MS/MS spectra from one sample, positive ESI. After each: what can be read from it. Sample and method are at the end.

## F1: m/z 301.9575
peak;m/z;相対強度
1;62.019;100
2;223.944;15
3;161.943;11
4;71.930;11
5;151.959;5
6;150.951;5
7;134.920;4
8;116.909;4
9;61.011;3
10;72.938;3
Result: Reads as inorganic or metal-containing ion. It comes off at 76 s.

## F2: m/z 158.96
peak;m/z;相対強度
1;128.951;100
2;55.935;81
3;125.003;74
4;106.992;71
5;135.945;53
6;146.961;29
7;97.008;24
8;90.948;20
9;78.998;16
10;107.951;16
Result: Reads as inorganic or metal-containing ion. It comes off at 77 s.

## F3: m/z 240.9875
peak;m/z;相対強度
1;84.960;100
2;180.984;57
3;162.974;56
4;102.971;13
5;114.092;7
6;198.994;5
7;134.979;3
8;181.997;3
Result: Reads as inorganic or metal-containing ion. It comes off at 77 s.

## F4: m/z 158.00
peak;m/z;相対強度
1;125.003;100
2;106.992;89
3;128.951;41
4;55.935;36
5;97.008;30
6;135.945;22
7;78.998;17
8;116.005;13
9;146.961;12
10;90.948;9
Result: Reads as inorganic or metal-containing ion. It comes off at 77 s.

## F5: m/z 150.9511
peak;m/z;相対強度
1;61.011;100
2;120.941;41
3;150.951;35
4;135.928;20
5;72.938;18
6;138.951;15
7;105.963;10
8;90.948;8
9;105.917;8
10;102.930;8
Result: Reads as inorganic or metal-containing ion. It comes off at 78 s.

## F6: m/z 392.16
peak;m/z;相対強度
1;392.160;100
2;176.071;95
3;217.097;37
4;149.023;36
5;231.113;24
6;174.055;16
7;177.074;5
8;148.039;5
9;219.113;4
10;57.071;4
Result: No formula scored well. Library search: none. It comes off at 78 s.

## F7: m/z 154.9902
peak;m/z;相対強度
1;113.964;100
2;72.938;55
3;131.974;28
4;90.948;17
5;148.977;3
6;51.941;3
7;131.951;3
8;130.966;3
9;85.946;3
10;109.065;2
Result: Reads as inorganic or metal-containing ion. It comes off at 78 s.

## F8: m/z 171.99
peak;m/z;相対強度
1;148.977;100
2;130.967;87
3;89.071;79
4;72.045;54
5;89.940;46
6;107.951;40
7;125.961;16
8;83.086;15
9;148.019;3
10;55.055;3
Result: Reads as inorganic or metal-containing ion. It comes off at 79 s.

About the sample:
Species: Euphorbiaceae
MS platform: Q-Exactive Plus
Preparation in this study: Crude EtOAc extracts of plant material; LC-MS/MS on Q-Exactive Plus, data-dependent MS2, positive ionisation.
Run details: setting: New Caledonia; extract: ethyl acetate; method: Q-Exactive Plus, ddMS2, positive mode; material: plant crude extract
Data set: New Caledonian Euphorbiaceae part2
MassIVE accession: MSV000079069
